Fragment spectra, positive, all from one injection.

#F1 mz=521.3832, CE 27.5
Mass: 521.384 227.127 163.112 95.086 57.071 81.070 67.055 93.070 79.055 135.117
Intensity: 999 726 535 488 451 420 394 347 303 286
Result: Ion formula probably C31H53O6+. (p = 0.81).
Peak formulas, by exact mass: 57.071 C4H9+; 67.055 C5H7+; 79.055 C6H7+; 81.070 C6H9+; 93.070 C7H9+; 95.086 C7H11+; 135.117 C10H15+; 163.112 C11H15O+; 227.127 C12H19O4+; 521.384 C31H53O6+ (precursor)

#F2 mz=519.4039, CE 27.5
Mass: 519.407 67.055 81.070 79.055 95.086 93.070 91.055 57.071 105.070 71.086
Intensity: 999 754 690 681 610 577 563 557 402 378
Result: Ion formula probably C32H55O5+. (p = 0.85).
Peak formulas, by exact mass: 57.071 C4H9+; 67.055 C5H7+; 71.086 C5H11+; 79.055 C6H7+; 81.070 C6H9+; 91.055 C7H7+; 93.070 C7H9+; 95.086 C7H11+; 105.070 C8H9+; 519.407 C32H55O5+ (precursor)

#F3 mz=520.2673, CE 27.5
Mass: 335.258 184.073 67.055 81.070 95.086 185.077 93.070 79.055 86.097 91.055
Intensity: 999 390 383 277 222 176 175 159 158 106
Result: Tentatively the lipid LPS 18:3 (C24H42NO9P, [M+H]+). (p = 0.51).
Peak formulas, by exact mass: 67.055 C5H7+; 79.055 C6H7+; 81.070 C6H9+; 86.097 C5H12N+; 91.055 C7H7+; 93.070 C7H9+; 95.086 C7H11+; 184.073 C5H15NO4P+; 335.258 C21H35O3+

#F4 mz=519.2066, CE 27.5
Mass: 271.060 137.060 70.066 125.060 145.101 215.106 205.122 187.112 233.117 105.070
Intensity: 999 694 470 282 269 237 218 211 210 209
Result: Fragments with one fitting formula: 145.101 C11H13+, 125.060 C7H9O2+, 105.070 C8H9+.

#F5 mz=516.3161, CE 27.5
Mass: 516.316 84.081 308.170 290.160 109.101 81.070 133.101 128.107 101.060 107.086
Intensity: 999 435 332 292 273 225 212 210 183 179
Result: Ion formula probably C26H46NO9+. (p = 0.80).
Peak formulas, by exact mass: 81.070 C6H9+; 84.081 C5H10N+; 101.060 C5H9O2+; 107.086 C8H11+; 109.101 C8H13+; 128.107 C7H14NO+; 133.101 C10H13+; 290.160 C13H24NO6+; 308.170 C13H26NO7+; 516.316 C26H46NO9+ (precursor)

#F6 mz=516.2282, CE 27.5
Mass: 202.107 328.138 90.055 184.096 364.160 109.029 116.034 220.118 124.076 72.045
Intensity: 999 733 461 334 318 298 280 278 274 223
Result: C20H38NO14+; most likely C20H37NO14 as [M+H]+. No structure assigned. (p = 0.90).
Peak formulas, by exact mass: 72.045 C3H6NO+; 90.055 C3H8NO2+; 109.029 C6H5O2+; 116.034 C4H6NO3+; 124.076 C7H10NO+; 184.096 C9H14NO3+; 202.107 C9H16NO4+; 220.118 C9H18NO5+; 364.160 C15H26NO9+

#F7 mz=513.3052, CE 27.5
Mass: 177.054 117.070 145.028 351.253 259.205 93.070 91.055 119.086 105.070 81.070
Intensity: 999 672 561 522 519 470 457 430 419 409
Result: Ion formula probably C27H45O9+. (p = 0.85).
Peak formulas, by exact mass: 81.070 C6H9+; 91.055 C7H7+; 93.070 C7H9+; 105.070 C8H9+; 117.070 C9H9+; 119.086 C9H11+; 145.028 C9H5O2+; 177.054 C10H9O3+; 259.205 C18H27O+; 351.253 C21H35O4+

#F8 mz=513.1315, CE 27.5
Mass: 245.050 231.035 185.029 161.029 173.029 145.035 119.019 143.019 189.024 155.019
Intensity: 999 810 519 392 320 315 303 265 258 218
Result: Formula candidates: C19H26N2NaO13+ (95% of fragment height).

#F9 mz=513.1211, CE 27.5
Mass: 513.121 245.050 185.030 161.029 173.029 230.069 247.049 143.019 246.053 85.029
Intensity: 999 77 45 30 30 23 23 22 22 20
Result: Fragments with one fitting formula: 85.029 C4H5O2+.

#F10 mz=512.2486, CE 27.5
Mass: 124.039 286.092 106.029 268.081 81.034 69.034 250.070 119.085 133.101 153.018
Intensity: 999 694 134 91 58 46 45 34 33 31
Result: Formula candidates: C25H38NO10+ (93% of fragment height). Top candidate: [M+NH4]+ of C25H34O10. Under C25H38NO10+: assigned ions: 286.092 C12H16NO7+, 268.081 C12H14NO6+, 250.070 C12H12NO5+, 81.034 C5H5O+, 69.034 C4H5O+.

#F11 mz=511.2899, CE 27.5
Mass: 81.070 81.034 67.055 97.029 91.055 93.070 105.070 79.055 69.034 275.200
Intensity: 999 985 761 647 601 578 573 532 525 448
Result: Ion formula probably C27H43O9+. (p = 0.81).
Peak formulas, by exact mass: 67.055 C5H7+; 69.034 C4H5O+; 79.055 C6H7+; 81.034 C5H5O+; 81.070 C6H9+; 91.055 C7H7+; 93.070 C7H9+; 97.029 C5H5O2+; 105.070 C8H9+; 275.200 C18H27O2+

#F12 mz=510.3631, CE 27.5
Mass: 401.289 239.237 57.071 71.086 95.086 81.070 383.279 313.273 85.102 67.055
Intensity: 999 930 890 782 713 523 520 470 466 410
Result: [M+NH4]+ of C25H48O9; a weak lead is CCCCCCCCCCCCCCCC(=O)OCC1OC(OCC(O)CO)C(O)C(O)C1O or something close to it. (p = 0.51).
Structure candidates for C25H48O9 [M+NH4]+, most likely first: CCCCCCCCCCCCCCCC(=O)OCC1OC(OCC(O)CO)C(O)C(O)C1O (0.23); something else (0.77)
Peak formulas, by exact mass: 57.071 C4H9+; 67.055 C5H7+; 71.086 C5H11+; 81.070 C6H9+; 85.102 C6H13+; 95.086 C7H11+; 239.237 C16H31O+; 313.273 C19H37O3+; 383.279 C22H39O5+; 401.289 C22H41O6+

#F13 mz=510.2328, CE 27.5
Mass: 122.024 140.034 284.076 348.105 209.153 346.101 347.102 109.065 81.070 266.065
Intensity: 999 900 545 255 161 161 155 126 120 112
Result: Ion formula probably C25H36NO10+. (p = 0.61).
Peak formulas, by exact mass: 81.070 C6H9+; 109.065 C7H9O+; 122.024 C6H4NO2+; 140.034 C6H6NO3+; 209.153 C13H21O2+; 266.065 C12H12NO6+; 284.076 C12H14NO7+; 348.105 C14H20O10+•

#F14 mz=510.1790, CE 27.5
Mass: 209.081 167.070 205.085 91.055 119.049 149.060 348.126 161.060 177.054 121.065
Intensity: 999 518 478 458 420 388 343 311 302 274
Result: C24H32NO9S+; most likely C24H31NO9S as [M+H]+. No structure assigned. (p = 0.76).
Structure candidates for C24H31NO9S [M+H]+, most likely first: COc1cc(C=CCO)ccc1OC(CO)C(SCC(N)C(=O)O)c1cc(OC)c(O)c(OC)c1 (in silico) (0.11); COc1cc(C(SCC(N)C(=O)O)C(CO)Oc2c(OC)cc(C=CCO)cc2OC)ccc1O (in silico) (0.04); something else (0.85)
Peak formulas, by exact mass: 91.055 C7H7+; 119.049 C8H7O+; 121.065 C8H9O+; 149.060 C9H9O2+; 161.060 C10H9O2+; 167.070 C9H11O3+; 177.054 C10H9O3+; 205.085 C12H13O3+; 209.081 C11H13O4+; 348.126 C18H22NO4S+

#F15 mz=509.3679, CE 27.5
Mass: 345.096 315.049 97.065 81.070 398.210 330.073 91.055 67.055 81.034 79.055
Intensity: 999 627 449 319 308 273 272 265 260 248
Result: Fragments with one fitting formula: 97.065 C6H9O+, 91.055 C7H7+, 81.070 C6H9+, 81.034 C5H5O+. Often a marker: 91.055 (benzyl or tropylium); isomers are possible.

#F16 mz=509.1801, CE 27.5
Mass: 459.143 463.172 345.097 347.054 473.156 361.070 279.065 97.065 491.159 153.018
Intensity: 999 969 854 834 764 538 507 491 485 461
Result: Ion formula probably C28H29O9+. (p = 0.57).
Structure candidates for C28H30O10 [M+H-H2O]+, most likely first: Solanaceae, C=C1C(=O)OC2CC1(C)C1C(=O)C3(O)OC14C(O)(CCC1C3C(O)C=C3CC=CC(=O)C31C)C(=O)OC24C (0.21); something else (0.79)
Peak formulas, by exact mass: 97.065 C6H9O+; 153.018 C7H5O4+; 279.065 C17H11O4+; 345.097 C18H17O7+; 347.054 C20H11O6+; 361.070 C21H13O6+; 459.143 C27H23O7+ (loss of CH6O2)

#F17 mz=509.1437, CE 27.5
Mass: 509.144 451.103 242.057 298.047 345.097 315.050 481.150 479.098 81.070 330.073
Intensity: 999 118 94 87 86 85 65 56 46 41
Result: Ion formula probably C27H25O10+. (p = 0.60).
Peak formulas, by exact mass: 81.070 C6H9+; 242.057 C14H10O4+•; 298.047 C16H10O6+•; 315.050 C16H11O7+; 330.073 C17H14O7+•; 345.097 C18H17O7+; 451.103 C24H19O9+ (loss of C3H6O); 479.098 C25H19O10+ (loss of C2H6); 481.150 C26H25O9+ (loss of CO); 509.144 C27H25O10+ (precursor)

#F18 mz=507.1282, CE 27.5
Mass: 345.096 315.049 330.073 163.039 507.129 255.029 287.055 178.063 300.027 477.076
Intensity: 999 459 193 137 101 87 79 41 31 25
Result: Formula candidates: C27H23O10+ (91% of fragment height). Under C27H23O10+: assigned ions: 345.096 C18H17O7+, 315.049 C16H11O7+, 287.055 C15H11O6+, 163.039 C9H7O3+.

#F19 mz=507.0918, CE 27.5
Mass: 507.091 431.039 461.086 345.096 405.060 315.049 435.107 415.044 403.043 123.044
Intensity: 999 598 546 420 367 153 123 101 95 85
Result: Ion formula probably C26H19O11+. (p = 0.85).
Peak formulas, by exact mass: 123.044 C7H7O2+; 315.049 C16H11O7+; 405.060 C22H13O8+; 435.107 C24H19O8+ (loss of C2O3); 461.086 C25H17O9+ (loss of CH2O2); 507.091 C26H19O11+ (precursor)

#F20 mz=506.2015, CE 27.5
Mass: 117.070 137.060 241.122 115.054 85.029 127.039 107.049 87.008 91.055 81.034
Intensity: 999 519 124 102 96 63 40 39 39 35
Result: Ion formula probably C25H32NO10+. This spectrum alone may not be enough to confirm it. (p = 0.69).
Peak formulas, by exact mass: 85.029 C4H5O2+; 107.049 C7H7O+; 115.054 C9H7+; 117.070 C9H9+; 127.039 C6H7O3+; 137.060 C8H9O2+; 241.122 C16H17O2+

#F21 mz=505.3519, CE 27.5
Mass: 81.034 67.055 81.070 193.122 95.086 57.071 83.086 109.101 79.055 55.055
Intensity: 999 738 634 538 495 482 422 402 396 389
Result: Ion formula probably C28H50NaO6+.
Peak formulas, by exact mass: 55.055 C4H7+; 57.071 C4H9+; 67.055 C5H7+; 79.055 C6H7+; 81.034 C5H5O+; 81.070 C6H9+; 83.086 C6H11+; 95.086 C7H11+; 109.101 C8H13+; 193.122 C12H17O2+

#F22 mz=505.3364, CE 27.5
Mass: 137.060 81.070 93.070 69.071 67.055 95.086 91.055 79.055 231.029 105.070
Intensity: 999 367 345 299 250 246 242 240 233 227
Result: Formula candidates: C26H49O9+ (66% of fragment height). Top candidate: [M+H]+ of C26H48O9. Under C26H49O9+: assigned ions: 137.060 C8H9O2+, 105.070 C8H9+, 95.086 C7H11+, 93.070 C7H9+, 91.055 C7H7+, 81.070 C6H9+, 79.055 C6H7+, 69.071 C5H9+, 67.055 C5H7+.

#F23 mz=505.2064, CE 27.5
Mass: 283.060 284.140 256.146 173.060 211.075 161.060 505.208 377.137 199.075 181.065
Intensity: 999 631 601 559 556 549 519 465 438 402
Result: Ion formula probably C26H33O10+. (p = 0.59).
Peak formulas, by exact mass: 161.060 C10H9O2+; 173.060 C11H9O2+; 181.065 C13H9O+; 199.075 C13H11O2+; 211.075 C14H11O2+; 256.146 C17H20O2+•; 283.060 C16H11O5+; 284.140 C18H20O3+•; 377.137 C23H21O5+; 505.208 C26H33O10+ (precursor)

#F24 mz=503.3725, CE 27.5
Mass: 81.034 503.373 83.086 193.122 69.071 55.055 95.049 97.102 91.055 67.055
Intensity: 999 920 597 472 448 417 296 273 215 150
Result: Ion formula probably C31H51O5+. (p = 0.90).
Peak formulas, by exact mass: 55.055 C4H7+; 67.055 C5H7+; 69.071 C5H9+; 81.034 C5H5O+; 83.086 C6H11+; 91.055 C7H7+; 95.049 C6H7O+; 97.102 C7H13+; 193.122 C12H17O2+; 503.373 C31H51O5+ (precursor)

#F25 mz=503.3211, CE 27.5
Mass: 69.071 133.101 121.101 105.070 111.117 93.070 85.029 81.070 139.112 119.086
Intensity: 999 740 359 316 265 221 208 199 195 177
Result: Fragments with one fitting formula: 139.112 C9H15O+, 133.101 C10H13+, 121.101 C9H13+, 119.086 C9H11+, 111.117 C8H15+, 105.070 C8H9+, 93.070 C7H9+, 81.070 C6H9+.

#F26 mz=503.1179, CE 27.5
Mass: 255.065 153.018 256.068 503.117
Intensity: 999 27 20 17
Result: Ion formula probably C24H23O12+. (p = 0.81).
Structure candidates for C24H22O12 [M+H]+, most likely first: O=C(O)CC(=O)OCC1OC(Oc2cc(O)c3c(=O)c(-c4ccccc4)coc3c2)C(O)C(O)C1O (0.13); Malonyldaidzin, O=C(O)CC(=O)OCC1OC(Oc2ccc3c(=O)c(-c4ccc(O)cc4)coc3c2)C(O)C(O)C1O (0.05); O=C(O)CC(=O)OC1C(Oc2ccc3c(=O)c(-c4ccc(O)cc4)coc3c2)OC(CO)C(O)C1O (0.05); O=C(O)CC(=O)Oc1ccc(-c2coc3cc(OC4OC(CO)C(O)C(O)C4O)ccc3c2=O)cc1 (0.03); something else (0.74)
Peak formulas, by exact mass: 255.065 C15H11O4+; 503.117 C24H23O12+ (precursor)

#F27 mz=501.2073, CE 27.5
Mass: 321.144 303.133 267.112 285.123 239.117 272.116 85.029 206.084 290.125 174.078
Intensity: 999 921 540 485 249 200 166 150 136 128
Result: Losses from the precursor: C6H12O6 to 321.144. Fragments with one fitting formula: 85.029 C4H5O2+.

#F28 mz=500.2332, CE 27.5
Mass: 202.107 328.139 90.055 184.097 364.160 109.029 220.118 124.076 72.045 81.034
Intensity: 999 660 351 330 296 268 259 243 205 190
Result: C20H38NO13+; most likely C20H37NO13 as [M+H]+. No structure assigned. (p = 0.85).
Peak formulas, by exact mass: 72.045 C3H6NO+; 81.034 C5H5O+; 90.055 C3H8NO2+; 109.029 C6H5O2+; 124.076 C7H10NO+; 184.097 C9H14NO3+; 202.107 C9H16NO4+; 220.118 C9H18NO5+; 364.160 C15H26NO9+

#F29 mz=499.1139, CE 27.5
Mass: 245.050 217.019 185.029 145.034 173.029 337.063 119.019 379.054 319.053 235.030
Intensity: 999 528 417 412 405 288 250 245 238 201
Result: Formula candidates: C22H24N2NaO8S+ (91% of fragment height).

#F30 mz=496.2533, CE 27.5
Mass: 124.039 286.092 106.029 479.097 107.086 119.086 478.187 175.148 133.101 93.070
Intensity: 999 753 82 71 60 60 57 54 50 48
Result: C25H38NO9+; most likely C25H37NO9 as [M+H]+. No structure assigned. (p = 0.74).
Peak formulas, by exact mass: 93.070 C7H9+; 106.029 C6H4NO+; 107.086 C8H11+; 119.086 C9H11+; 124.039 C6H6NO2+; 133.101 C10H13+; 175.148 C13H19+; 286.092 C12H16NO7+

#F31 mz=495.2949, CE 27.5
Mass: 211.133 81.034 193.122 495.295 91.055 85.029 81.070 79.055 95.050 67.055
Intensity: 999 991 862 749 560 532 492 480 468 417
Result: Ion formula probably C27H43O8+. (p = 0.83).
Peak formulas, by exact mass: 67.055 C5H7+; 79.055 C6H7+; 81.034 C5H5O+; 81.070 C6H9+; 85.029 C4H5O2+; 91.055 C7H7+; 95.050 C6H7O+; 193.122 C12H17O2+; 211.133 C12H19O3+; 495.295 C27H43O8+ (precursor)

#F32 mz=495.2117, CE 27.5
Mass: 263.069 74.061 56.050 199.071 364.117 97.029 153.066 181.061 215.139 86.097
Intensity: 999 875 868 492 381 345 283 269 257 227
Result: Fragments with one fitting formula: 153.066 C7H9N2O2+, 97.029 C5H5O2+, 86.097 C5H12N+. Often a marker: 86.097 (leucine or isoleucine immonium); isomers are possible.

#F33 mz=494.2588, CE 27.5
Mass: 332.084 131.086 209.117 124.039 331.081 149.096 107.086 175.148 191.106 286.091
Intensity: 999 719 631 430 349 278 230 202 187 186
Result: Fragments with one fitting formula: 149.096 C10H13O+, 131.086 C10H11+, 124.039 C6H6NO2+, 107.086 C8H11+.

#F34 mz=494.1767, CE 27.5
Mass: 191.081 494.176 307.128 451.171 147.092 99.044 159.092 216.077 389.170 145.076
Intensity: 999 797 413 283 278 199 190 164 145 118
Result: Likely calcium adduct ion: CaC16H35N2O11Na+. (p = 0.55).
